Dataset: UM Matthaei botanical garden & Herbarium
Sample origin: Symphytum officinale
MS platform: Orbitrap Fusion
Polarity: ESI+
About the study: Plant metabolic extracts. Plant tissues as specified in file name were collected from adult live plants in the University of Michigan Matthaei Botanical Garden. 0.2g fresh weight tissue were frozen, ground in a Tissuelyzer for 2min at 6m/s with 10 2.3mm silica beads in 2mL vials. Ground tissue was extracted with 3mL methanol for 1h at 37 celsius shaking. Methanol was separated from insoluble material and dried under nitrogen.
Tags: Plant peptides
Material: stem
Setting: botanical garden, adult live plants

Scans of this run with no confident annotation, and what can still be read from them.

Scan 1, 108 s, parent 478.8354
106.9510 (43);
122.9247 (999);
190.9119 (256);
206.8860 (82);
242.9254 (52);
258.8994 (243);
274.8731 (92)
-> Reads as inorganic or metal-containing ion.

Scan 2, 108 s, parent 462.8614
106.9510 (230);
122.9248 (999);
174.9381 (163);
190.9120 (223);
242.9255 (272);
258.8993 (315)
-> Reads as inorganic or metal-containing ion.

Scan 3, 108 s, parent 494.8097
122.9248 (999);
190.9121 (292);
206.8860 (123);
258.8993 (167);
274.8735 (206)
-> Reads as inorganic or metal-containing ion.

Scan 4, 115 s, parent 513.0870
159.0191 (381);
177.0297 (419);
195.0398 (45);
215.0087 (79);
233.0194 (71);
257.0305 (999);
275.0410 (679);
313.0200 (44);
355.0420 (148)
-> C21H21O15+; most likely C21H20O15 as [M+H]+. No structure assigned. This scan alone may not settle the call.
Fragment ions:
- 313.0200 C12H9O10+
- 275.0410 C10H11O9+
- 257.0305 C10H9O8+

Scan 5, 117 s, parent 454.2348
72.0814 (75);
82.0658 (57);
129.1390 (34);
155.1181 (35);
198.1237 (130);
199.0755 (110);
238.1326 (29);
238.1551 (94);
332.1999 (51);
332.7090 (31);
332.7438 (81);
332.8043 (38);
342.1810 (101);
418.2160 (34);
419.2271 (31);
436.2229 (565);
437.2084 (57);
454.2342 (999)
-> C25H32N3O5+; most likely C25H31N3O5 as [M+H]+. No structure assigned.
Fragment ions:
- 454.2342 C25H32N3O5+ (precursor)
- 437.2084 C25H29N2O5+ loss of NH3
- 436.2229 C25H30N3O4+ loss of H2O
- 342.1810 C19H24N3O3+
- 332.1999 C23H26NO+
- 238.1551 C12H20N3O2+
- 199.0755 C13H11O2+
- 198.1237 C9H16N3O2+
- 155.1181 C8H15N2O+
- 129.1390 C7H17N2+
- 82.0658 C5H8N+
- 72.0814 C4H10N+

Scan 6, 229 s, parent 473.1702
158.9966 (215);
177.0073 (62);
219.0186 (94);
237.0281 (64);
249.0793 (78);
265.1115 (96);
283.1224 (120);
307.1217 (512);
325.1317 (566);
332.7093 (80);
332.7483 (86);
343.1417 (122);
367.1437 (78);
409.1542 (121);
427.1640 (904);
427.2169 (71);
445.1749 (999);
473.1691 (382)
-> Reads as metal adduct ion.

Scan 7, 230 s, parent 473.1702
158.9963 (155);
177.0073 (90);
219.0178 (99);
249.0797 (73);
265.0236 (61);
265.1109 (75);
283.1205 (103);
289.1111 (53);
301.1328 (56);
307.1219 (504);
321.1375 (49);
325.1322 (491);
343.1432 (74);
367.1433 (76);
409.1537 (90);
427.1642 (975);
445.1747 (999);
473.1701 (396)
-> Reads as metal adduct ion.

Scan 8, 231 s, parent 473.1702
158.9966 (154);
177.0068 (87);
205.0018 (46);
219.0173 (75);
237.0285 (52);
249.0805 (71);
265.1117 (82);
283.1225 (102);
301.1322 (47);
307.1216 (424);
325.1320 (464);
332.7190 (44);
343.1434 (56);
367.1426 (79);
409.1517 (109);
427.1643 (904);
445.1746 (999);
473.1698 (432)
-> Reads as metal adduct ion.
